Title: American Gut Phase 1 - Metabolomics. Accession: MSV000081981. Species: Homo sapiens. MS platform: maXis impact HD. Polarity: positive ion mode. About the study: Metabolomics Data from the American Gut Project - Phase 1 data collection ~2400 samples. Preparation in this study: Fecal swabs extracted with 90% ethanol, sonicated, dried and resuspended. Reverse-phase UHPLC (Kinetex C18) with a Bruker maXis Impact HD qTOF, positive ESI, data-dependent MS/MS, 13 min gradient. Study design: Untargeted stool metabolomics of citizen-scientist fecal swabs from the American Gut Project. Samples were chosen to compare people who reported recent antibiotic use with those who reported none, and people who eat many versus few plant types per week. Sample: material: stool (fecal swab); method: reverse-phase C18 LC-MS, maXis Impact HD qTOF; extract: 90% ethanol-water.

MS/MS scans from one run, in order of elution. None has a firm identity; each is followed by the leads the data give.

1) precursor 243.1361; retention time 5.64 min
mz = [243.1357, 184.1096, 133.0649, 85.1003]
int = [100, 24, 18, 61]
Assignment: Tentative composition C14H20NaO2+. Estimated probability 0.60.
Chance of each structure for C14H20O2 [M+Na]+: Hexyl phenylacetate, CCCCCCOC(=O)Cc1ccccc1, p=30%; not listed, p=70%
Fragment ions: m/z 243.1357 C14H20NaO2+ (precursor); m/z 133.0649 C9H9O+; m/z 85.1003 C6H13+

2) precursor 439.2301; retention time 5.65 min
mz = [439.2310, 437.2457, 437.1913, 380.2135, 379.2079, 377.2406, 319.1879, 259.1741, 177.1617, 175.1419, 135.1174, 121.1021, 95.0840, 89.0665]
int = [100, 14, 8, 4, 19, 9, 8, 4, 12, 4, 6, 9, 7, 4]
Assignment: Tentative composition C21H36NaO8+.

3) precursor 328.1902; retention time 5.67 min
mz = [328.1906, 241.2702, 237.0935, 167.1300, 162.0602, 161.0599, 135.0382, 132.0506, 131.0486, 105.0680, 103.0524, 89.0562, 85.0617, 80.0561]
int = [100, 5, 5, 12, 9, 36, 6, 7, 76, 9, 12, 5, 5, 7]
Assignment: The ion is C20H26NO3+. This scan alone may not settle the call. Estimated probability 0.93.
Fragment ions: m/z 328.1906 C20H26NO3+ (precursor); m/z 161.0599 C10H9O2+; m/z 131.0486 C9H7O+

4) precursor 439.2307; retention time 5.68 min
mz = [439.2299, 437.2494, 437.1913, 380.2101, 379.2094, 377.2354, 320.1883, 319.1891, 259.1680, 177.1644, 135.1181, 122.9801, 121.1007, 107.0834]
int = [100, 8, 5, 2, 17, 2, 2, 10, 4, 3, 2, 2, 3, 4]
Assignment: Tentative composition C21H36NaO8+. Estimated probability 0.60.
Fragment ions: m/z 439.2299 C21H36NaO8+ (precursor); m/z 379.2094 C19H32NaO6+ (C2H4O2 lost); m/z 259.1680 C15H24NaO2+; m/z 177.1644 C13H21+; m/z 121.1007 C9H13+

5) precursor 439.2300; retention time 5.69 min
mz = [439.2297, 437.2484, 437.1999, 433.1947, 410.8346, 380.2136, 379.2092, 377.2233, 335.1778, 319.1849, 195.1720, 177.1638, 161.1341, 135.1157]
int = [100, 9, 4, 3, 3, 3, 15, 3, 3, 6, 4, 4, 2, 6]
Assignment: Tentative composition C21H36NaO8+.

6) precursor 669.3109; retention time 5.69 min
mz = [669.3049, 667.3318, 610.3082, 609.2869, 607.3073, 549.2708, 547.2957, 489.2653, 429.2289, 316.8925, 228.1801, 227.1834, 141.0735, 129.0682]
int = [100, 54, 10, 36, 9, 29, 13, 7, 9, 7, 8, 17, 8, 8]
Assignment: Tentative composition C31H50NaO14+. This scan alone may not settle the call.

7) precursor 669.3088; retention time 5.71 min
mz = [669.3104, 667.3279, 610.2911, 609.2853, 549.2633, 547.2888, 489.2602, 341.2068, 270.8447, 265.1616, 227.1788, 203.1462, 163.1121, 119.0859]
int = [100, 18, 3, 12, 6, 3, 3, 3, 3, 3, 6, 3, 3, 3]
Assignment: Tentative composition C31H50NaO14+. Estimated probability 0.60.
Fragment ions: m/z 669.3104 C31H50NaO14+ (precursor); m/z 609.2853 C29H46NaO12+ (C2H4O2 lost); m/z 549.2633 C27H42NaO10+; m/z 341.2068 C20H30NaO3+; m/z 227.1788 C17H23+; m/z 163.1121 C11H15O+; m/z 119.0859 C9H11+

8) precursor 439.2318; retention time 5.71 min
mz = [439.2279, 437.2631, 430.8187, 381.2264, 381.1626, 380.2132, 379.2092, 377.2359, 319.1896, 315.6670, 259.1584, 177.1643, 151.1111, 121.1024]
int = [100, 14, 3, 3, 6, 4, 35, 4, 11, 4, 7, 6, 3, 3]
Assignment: Tentative composition C21H36NaO8+. This scan alone may not settle the call. Estimated probability 0.83.
Fragment ions: m/z 439.2279 C21H36NaO8+ (precursor); m/z 381.2264 C21H33O6+ (H3NaO2 lost); m/z 379.2092 C19H32NaO6+ (C2H4O2 lost); m/z 319.1896 C19H27O4+; m/z 177.1643 C13H21+; m/z 151.1111 C10H15O+
